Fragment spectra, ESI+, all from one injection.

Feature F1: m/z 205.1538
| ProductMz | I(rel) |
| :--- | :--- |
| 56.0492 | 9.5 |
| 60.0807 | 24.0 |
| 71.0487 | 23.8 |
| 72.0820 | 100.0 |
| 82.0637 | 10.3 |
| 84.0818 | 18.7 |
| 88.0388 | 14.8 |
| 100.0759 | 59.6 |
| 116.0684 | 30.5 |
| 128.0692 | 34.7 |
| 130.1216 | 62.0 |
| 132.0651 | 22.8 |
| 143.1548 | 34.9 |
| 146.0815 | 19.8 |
Ion formula probably C9H21N2O3+. (p = 0.51). Elutes at 29.0 min.
Fragment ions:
- m/z 146.0815 C6H12NO3+
- m/z 143.1548 C8H19N2+
- m/z 132.0651 C5H10NO3+
- m/z 130.1216 C7H16NO+
- m/z 128.0692 C6H10NO2+
- m/z 100.0759 C5H10NO+
- m/z 88.0388 C3H6NO2+
- m/z 84.0818 C5H10N+
- m/z 82.0637 C5H8N+
- m/z 72.0820 C4H10N+
- m/z 71.0487 C4H7O+
- m/z 60.0807 C3H10N+
- m/z 56.0492 C3H6N+

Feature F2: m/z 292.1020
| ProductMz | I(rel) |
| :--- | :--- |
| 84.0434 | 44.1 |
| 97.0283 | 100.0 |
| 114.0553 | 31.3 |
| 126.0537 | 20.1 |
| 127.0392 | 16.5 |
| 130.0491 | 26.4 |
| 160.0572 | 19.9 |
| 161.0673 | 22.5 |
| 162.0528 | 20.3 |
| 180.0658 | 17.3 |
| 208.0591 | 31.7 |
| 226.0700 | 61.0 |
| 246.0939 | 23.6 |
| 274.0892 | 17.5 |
Tentatively O=C(O)CCC(NCC(=O)C(O)C(O)C(O)CO)C(=O)O or a related isomer (C11H19NO9, [M+H-H2O]+). Class: Carboxylic acids and derivatives. (p = 0.51). Elutes at 29.0 min.
Ranked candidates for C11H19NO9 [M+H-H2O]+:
- O=C(O)CCC(NCC(=O)C(O)C(O)C(O)CO)C(=O)O 0.38
- other 0.62
Fragment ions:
- m/z 226.0700 C10H12NO5+
- m/z 208.0591 C10H10NO4+
- m/z 180.0658 C9H10NO3+
- m/z 130.0491 C5H8NO3+
- m/z 127.0392 C6H7O3+
- m/z 126.0537 C6H8NO2+
- m/z 114.0553 C5H8NO2+
- m/z 97.0283 C5H5O2+
- m/z 84.0434 C4H6NO+

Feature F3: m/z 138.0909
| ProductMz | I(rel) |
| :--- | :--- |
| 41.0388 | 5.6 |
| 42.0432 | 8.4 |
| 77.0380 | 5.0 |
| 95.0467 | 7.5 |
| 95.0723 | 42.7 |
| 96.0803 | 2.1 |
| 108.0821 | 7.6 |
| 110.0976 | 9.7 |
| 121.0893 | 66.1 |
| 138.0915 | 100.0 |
Ion C8H12NO+, likely [M+H]+ of C8H11NO; structure open. (p = 0.72). Elutes at 29.1 min.
Ranked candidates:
- 2,4,6-Trimethylpyridine 1-oxide, Cc1cc(C)[n+]([O-])c(C)c1 as [M+H]+ 0.25
- 1-hydroxy-2,4,5-trimethylpyridin-1-ium, Cc1cc(C)[n+](O)cc1C as [M]+ 0.13
- 1-hydroxy-2,3,6-trimethylpyridin-1-ium, Cc1ccc(C)[n+](O)c1C as [M]+ 0.09
- 1-hydroxy-2,3,4-trimethylpyridin-1-ium, Cc1cc[n+](O)c(C)c1C as [M]+ 0.07
- 2,3,5-trimethyl-1-oxidopyridin-1-ium, Cc1cc(C)c(C)[n+]([O-])c1 as [M+H]+ 0.04
- other 0.42
Fragment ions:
- m/z 138.0915 precursor
- m/z 110.0976 C7H12N+
- m/z 108.0821 C7H10N+
- m/z 77.0380 C6H5+
- m/z 41.0388 C3H5+

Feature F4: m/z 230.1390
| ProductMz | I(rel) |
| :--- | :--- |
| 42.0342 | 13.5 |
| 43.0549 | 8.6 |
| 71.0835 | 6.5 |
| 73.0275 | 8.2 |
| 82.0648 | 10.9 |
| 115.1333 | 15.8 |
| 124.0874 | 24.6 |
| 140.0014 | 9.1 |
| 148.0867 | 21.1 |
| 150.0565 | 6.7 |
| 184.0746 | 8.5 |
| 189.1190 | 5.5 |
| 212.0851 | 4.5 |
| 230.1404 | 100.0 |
By mass alone: 73.0275 C3H5O2+, 43.0549 C3H7+, 42.0342 C2H4N+. Elutes at 29.1 min.

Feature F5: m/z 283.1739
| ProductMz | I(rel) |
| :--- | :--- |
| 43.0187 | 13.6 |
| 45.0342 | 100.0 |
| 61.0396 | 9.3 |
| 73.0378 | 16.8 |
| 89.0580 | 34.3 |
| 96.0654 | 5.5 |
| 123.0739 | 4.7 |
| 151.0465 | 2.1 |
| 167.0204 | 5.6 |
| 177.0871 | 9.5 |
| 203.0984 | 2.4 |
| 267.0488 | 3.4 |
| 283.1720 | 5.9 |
[M+H]+ of C12H26O7; best candidate, uncertain: Hexaethylene glycol, OCCOCCOCCOCCOCCOCCO. A better scan would help confirm this. (p = 0.69). Elutes at 29.2 min.
Ranked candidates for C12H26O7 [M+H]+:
- Hexaethylene glycol, OCCOCCOCCOCCOCCOCCO 0.69
- other 0.31
Fragment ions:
- m/z 283.1720 precursor
- m/z 45.0342 C2H5O+
- m/z 43.0187 C2H3O+

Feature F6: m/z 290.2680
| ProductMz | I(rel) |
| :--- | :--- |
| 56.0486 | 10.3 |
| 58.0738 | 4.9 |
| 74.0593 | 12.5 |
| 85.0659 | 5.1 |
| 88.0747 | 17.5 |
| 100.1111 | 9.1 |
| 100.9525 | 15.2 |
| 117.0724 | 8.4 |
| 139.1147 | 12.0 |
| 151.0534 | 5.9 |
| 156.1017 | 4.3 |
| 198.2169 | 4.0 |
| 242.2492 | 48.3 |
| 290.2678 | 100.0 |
Ion formula probably C16H36NO3+. (p = 0.70). Elutes at 29.3 min.
Fragment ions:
- m/z 290.2678 precursor
- m/z 242.2492 C15H32NO+
- m/z 100.1111 C6H14N+
- m/z 88.0747 C4H10NO+
- m/z 85.0659 C5H9O+
- m/z 74.0593 C3H8NO+
- m/z 56.0486 C3H6N+

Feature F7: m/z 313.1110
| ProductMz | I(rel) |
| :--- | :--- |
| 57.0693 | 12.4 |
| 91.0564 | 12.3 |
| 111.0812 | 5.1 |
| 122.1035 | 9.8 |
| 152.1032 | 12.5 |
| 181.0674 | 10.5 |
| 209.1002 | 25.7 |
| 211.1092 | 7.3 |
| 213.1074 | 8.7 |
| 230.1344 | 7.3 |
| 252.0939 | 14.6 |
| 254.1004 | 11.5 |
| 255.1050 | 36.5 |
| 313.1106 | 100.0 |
Losses from the precursor: C5H8O4 to 181.0674. By mass alone: 57.0693 C4H9+. Elutes at 29.3 min.

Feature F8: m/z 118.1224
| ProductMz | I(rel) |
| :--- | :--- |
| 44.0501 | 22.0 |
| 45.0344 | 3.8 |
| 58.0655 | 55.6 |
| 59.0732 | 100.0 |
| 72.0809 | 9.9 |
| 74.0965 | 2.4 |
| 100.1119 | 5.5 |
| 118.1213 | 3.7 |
Likely N,N-Diethylethanolamine, CCN(CC)CCO (C6H15NO, [M+H]+). (p = 0.80). Elutes at 29.4 min.
Ranked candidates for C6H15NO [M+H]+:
- N,N-Diethylethanolamine, CCN(CC)CCO 0.80
- other 0.20
Fragment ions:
- m/z 118.1213 precursor
- m/z 100.1119 C6H14N+
- m/z 72.0809 C4H10N+
- m/z 58.0655 C3H8N+
- m/z 44.0501 C2H6N+

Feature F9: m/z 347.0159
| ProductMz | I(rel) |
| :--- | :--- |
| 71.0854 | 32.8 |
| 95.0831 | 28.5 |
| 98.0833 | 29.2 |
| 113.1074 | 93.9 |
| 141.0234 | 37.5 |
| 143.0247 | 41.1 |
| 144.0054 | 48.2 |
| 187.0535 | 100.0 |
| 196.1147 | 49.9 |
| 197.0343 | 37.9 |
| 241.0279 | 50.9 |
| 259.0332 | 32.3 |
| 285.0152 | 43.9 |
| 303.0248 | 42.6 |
Losses from the precursor: CO2 to 303.0248. By mass alone: 113.1074 C6H13N2+, 71.0854 C5H11+. Elutes at 29.4 min.

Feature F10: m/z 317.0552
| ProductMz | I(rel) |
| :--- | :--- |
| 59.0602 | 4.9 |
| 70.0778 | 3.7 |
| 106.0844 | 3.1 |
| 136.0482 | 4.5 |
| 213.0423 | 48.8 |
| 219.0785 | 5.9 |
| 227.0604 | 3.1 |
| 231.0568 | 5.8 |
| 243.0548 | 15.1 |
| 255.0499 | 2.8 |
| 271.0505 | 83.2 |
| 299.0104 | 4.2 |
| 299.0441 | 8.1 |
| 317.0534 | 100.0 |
Losses from the precursor: CH2O2 to 271.0505, C2H2O3 to 243.0548. By mass alone: 59.0602 C2H7N2+. Tentative formulas, best first: C10H13N4O6S+ (76% of fragment height). Elutes at 29.4 min.

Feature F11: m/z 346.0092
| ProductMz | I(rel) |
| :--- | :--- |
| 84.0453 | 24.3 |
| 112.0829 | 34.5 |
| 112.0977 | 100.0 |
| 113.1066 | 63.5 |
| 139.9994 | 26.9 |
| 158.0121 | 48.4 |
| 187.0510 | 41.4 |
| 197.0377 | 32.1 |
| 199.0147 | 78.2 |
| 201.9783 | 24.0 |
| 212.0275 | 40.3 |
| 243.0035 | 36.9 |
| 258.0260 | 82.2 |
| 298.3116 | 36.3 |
By mass alone: 113.1066 C6H13N2+, 84.0453 C4H6NO+. Elutes at 29.6 min.

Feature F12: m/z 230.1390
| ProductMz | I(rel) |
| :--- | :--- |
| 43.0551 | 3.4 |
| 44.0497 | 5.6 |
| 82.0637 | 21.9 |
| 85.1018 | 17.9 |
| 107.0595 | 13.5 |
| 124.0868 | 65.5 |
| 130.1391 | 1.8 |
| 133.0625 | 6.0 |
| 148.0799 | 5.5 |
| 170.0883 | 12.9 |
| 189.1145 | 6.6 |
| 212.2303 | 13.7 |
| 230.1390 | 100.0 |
Ion formula probably C12H16N5+. (p = 0.74). Elutes at 29.7 min.
Fragment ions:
- m/z 230.1390 precursor
- m/z 189.1145 C10H13N4+
- m/z 124.0868 C6H10N3+
- m/z 107.0595 C6H7N2+
- m/z 85.1018 C6H13+
- m/z 82.0637 C5H8N+
- m/z 44.0497 C2H6N+
- m/z 43.0551 C3H7+

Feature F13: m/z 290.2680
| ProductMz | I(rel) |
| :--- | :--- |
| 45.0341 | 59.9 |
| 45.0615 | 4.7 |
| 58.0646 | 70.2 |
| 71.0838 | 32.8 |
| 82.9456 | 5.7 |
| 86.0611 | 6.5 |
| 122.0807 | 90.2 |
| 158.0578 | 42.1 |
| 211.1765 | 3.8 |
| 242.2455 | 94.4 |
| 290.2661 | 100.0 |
Ion formula probably C16H36NO3+. (p = 0.71). Elutes at 29.8 min.
Ranked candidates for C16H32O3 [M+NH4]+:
- hydroxyhexadecanoate, CCCCCCCCCCCCCCC(O)C(=O)O 0.30
- 16-hydroxypalmitic acid, O=C(O)CCCCCCCCCCCCCCCO 0.07
- other 0.63
Fragment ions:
- m/z 290.2661 precursor
- m/z 242.2455 C15H32NO+
- m/z 122.0807 C4H12NO3+
- m/z 86.0611 C4H8NO+
- m/z 58.0646 C3H8N+
- m/z 45.0341 C2H5O+

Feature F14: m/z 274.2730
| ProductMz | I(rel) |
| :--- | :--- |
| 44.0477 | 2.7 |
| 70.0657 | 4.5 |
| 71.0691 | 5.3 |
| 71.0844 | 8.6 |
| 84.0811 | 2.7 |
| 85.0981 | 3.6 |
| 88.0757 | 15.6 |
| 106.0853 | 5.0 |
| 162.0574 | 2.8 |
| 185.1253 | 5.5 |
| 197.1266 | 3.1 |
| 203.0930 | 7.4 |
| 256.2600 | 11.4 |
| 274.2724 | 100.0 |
Tentatively Lauryldiethanolamine, CCCCCCCCCCCCN(CCO)CCO or a related isomer (C16H35NO2, [M+H]+). Elutes at 29.9 min.

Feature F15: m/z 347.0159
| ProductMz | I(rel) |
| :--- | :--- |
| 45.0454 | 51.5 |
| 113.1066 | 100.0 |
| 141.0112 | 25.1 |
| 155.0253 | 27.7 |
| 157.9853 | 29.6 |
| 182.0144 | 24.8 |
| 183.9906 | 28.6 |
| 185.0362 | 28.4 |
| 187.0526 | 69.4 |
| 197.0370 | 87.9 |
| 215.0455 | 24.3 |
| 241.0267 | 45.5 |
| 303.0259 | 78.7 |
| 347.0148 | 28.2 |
Losses from the precursor: CO2 to 303.0259. By mass alone: 113.1066 C6H13N2+. Elutes at 29.9 min.

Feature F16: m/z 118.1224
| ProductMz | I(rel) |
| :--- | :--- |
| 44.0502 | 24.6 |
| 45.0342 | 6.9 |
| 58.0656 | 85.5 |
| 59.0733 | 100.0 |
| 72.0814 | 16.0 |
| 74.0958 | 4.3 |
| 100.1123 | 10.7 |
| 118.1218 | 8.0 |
Likely N,N-Diethylethanolamine, CCN(CC)CCO (C6H15NO, [M+H]+). Class: Organonitrogen compounds. (p = 0.80). Elutes at 30.0 min.
Ranked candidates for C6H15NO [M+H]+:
- N,N-Diethylethanolamine, CCN(CC)CCO 0.80
- other 0.20
Fragment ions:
- m/z 118.1218 precursor
- m/z 100.1123 C6H14N+
- m/z 74.0958 C4H12N+
- m/z 72.0814 C4H10N+
- m/z 58.0656 C3H8N+
- m/z 45.0342 C2H5O+
- m/z 44.0502 C2H6N+

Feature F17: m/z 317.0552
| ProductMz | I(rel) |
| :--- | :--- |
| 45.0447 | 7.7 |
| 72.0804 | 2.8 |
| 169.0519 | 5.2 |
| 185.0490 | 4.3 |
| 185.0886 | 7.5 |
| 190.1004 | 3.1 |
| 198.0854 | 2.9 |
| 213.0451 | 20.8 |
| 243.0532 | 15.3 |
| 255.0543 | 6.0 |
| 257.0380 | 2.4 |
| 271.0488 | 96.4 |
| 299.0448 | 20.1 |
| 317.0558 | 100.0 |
Losses from the precursor: H2O to 299.0448, CH2O2 to 271.0488, C2H2O3 to 243.0532. Tentative formulas, best first: C10H13N4O6S+ (88% of fragment height). Top candidate: [M+H]+ of C10H12N4O6S. Under C10H13N4O6S+: fragment formulas: 299.0448 C10H11N4O5S+, 271.0488 C9H11N4O4S+, 255.0543 C9H11N4O3S+, 243.0532 C8H11N4O3S+, 213.0451 C7H9N4O2S+. Elutes at 30.0 min.

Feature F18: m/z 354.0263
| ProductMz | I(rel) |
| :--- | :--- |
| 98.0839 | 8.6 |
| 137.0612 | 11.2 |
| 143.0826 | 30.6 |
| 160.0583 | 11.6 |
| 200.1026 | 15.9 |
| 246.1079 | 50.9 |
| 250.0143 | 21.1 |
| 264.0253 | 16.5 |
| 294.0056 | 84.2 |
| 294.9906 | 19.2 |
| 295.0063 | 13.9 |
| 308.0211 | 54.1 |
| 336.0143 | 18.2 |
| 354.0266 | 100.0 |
Losses from the precursor: H2O to 336.0143, CH2O2 to 308.0211, C2H4O2 to 294.0056. Elutes at 30.3 min.

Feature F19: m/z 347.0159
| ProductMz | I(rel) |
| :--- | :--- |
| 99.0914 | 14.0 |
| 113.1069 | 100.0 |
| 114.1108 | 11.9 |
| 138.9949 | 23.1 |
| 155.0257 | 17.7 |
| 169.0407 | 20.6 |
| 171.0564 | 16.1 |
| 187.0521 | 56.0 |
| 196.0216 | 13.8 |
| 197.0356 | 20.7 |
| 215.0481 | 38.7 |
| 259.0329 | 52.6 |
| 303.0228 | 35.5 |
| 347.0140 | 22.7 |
By mass alone: 113.1069 C6H13N2+, 99.0914 C5H11N2+. Elutes at 30.5 min.

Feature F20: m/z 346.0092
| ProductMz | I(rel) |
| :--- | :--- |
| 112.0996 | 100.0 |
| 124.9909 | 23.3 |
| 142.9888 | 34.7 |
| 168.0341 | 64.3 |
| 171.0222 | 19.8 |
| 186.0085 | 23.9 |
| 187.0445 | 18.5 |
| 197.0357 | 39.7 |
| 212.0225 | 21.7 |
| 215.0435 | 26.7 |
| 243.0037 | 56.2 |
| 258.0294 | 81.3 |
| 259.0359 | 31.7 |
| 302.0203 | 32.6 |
Losses from the precursor: CO2 to 302.0203. Elutes at 30.5 min.

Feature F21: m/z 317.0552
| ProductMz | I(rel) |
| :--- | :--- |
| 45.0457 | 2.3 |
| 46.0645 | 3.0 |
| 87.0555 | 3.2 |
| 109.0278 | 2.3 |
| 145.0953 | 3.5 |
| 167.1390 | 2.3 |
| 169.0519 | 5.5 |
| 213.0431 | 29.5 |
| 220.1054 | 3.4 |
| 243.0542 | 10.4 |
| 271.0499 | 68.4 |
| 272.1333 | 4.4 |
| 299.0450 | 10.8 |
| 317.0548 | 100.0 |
Losses from the precursor: H2O to 299.0450, CH2O2 to 271.0499, C2H2O3 to 243.0542. Tentative formulas, best first: C10H13N4O6S+ (76% of fragment height). Elutes at 30.6 min.

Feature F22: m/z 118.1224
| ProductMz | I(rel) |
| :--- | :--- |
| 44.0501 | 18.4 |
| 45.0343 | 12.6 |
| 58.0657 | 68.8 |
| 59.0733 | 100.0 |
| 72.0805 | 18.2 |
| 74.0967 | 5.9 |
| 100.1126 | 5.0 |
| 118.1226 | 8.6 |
Likely N,N-Diethylethanolamine, CCN(CC)CCO (C6H15NO, [M+H]+). (p = 0.80). Elutes at 30.7 min.
Ranked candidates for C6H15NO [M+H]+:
- N,N-Diethylethanolamine, CCN(CC)CCO 0.80
- other 0.20
Fragment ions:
- m/z 118.1226 precursor
- m/z 100.1126 C6H14N+
- m/z 74.0967 C4H12N+
- m/z 72.0805 C4H10N+
- m/z 58.0657 C3H8N+
- m/z 45.0343 C2H5O+
- m/z 44.0501 C2H6N+

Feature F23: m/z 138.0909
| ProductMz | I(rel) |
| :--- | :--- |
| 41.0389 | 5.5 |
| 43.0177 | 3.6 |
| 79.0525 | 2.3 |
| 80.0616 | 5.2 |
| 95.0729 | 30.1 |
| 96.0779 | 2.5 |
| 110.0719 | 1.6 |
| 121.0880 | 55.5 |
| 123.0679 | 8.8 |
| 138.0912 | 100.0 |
Ion C8H12NO+, likely [M+H]+ of C8H11NO; structure open. (p = 0.72). Elutes at 30.9 min.
Ranked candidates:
- 2,4,6-Trimethylpyridine 1-oxide, Cc1cc(C)[n+]([O-])c(C)c1 as [M+H]+ 0.25
- 1-hydroxy-2,4,5-trimethylpyridin-1-ium, Cc1cc(C)[n+](O)cc1C as [M]+ 0.13
- 1-hydroxy-2,3,6-trimethylpyridin-1-ium, Cc1ccc(C)[n+](O)c1C as [M]+ 0.09
- 1-hydroxy-2,3,4-trimethylpyridin-1-ium, Cc1cc[n+](O)c(C)c1C as [M]+ 0.07
- 2,3,5-trimethyl-1-oxidopyridin-1-ium, Cc1cc(C)c(C)[n+]([O-])c1 as [M+H]+ 0.04
- other 0.42
Fragment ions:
- m/z 138.0912 precursor
- m/z 43.0177 C2H3O+
- m/z 41.0389 C3H5+

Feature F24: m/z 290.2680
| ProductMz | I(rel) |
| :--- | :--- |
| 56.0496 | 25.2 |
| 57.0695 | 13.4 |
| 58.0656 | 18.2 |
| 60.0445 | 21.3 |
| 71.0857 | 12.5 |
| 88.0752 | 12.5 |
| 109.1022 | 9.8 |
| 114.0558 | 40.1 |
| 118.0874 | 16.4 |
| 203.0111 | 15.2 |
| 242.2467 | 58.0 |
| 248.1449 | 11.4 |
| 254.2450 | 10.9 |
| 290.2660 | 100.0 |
Ion formula probably C16H36NO3+. (p = 0.66). Elutes at 30.9 min.
Ranked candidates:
- 16-hydroxypalmitic acid, O=C(O)CCCCCCCCCCCCCCCO as [M+NH4]+ 0.10
- hydroxyhexadecanoate, CCCCCCCCCCCCCCC(O)C(=O)O as [M+NH4]+ 0.04
- N,N-bis(2-hydroxyethyl)dodecan-1-amine oxide, CCCCCCCCCCCC[N+]([O-])(CCO)CCO as [M+H]+ 0.03
- other 0.83
Fragment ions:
- m/z 290.2660 precursor
- m/z 242.2467 C15H32NO+
- m/z 118.0874 C5H12NO2+
- m/z 109.1022 C8H13+
- m/z 88.0752 C4H10NO+
- m/z 71.0857 C5H11+
- m/z 60.0445 C2H6NO+
- m/z 58.0656 C3H8N+
- m/z 57.0695 C4H9+
- m/z 56.0496 C3H6N+

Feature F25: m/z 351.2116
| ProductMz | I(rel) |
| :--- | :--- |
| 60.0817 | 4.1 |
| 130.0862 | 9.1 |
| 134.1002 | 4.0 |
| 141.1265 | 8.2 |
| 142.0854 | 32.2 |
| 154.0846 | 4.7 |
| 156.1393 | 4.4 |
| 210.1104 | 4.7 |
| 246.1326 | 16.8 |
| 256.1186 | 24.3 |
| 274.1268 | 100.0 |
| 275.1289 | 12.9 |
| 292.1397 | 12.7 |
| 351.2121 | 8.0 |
Losses from the precursor: C3H9N to 292.1397. Tentative formulas, best first: C15H31N2O7+ (79% of fragment height). Elutes at 31.0 min.

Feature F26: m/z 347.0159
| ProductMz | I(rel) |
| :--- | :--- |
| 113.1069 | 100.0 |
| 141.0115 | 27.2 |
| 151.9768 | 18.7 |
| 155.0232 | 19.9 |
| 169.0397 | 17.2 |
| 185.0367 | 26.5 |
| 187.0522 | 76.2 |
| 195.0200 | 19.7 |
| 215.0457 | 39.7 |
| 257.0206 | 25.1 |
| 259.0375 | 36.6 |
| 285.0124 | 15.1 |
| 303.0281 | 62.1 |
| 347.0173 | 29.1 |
Losses from the precursor: CO2 to 303.0281. By mass alone: 113.1069 C6H13N2+. Elutes at 31.1 min.

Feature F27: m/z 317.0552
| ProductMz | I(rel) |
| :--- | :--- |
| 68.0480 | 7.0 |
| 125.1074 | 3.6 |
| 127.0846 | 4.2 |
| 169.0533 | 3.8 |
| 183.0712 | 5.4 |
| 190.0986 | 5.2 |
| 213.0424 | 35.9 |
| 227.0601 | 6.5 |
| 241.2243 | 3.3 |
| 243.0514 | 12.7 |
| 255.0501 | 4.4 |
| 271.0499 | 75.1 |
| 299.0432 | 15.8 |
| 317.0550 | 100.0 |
Losses from the precursor: H2O to 299.0432, CH2O2 to 271.0499. Tentative formulas, best first: C10H13N4O6S+ (79% of fragment height). Elutes at 31.1 min.

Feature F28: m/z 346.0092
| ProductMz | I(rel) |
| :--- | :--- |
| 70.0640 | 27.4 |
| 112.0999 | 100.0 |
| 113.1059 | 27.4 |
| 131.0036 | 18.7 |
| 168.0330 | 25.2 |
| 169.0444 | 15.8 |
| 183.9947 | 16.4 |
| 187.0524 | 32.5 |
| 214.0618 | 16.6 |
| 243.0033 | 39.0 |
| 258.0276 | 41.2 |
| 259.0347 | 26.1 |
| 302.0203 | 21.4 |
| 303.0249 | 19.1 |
Losses from the precursor: CO2 to 302.0203. By mass alone: 70.0640 C4H8N+. Elutes at 31.2 min.

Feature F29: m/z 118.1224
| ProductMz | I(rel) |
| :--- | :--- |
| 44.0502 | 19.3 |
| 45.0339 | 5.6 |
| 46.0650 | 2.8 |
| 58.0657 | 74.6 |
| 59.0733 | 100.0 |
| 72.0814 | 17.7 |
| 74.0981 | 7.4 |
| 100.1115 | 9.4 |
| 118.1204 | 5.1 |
Likely N,N-Diethylethanolamine, CCN(CC)CCO (C6H15NO, [M+H]+). Class: Organonitrogen compounds. (p = 0.80). Elutes at 31.3 min.
Ranked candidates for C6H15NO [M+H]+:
- N,N-Diethylethanolamine, CCN(CC)CCO 0.80
- other 0.20
Fragment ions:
- m/z 100.1115 C6H14N+
- m/z 72.0814 C4H10N+
- m/z 58.0657 C3H8N+
- m/z 45.0339 C2H5O+
- m/z 44.0502 C2H6N+

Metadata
Organism or sample type: Homo sapiens
Acquired on: 6545 Q-TOF LC/MS
Study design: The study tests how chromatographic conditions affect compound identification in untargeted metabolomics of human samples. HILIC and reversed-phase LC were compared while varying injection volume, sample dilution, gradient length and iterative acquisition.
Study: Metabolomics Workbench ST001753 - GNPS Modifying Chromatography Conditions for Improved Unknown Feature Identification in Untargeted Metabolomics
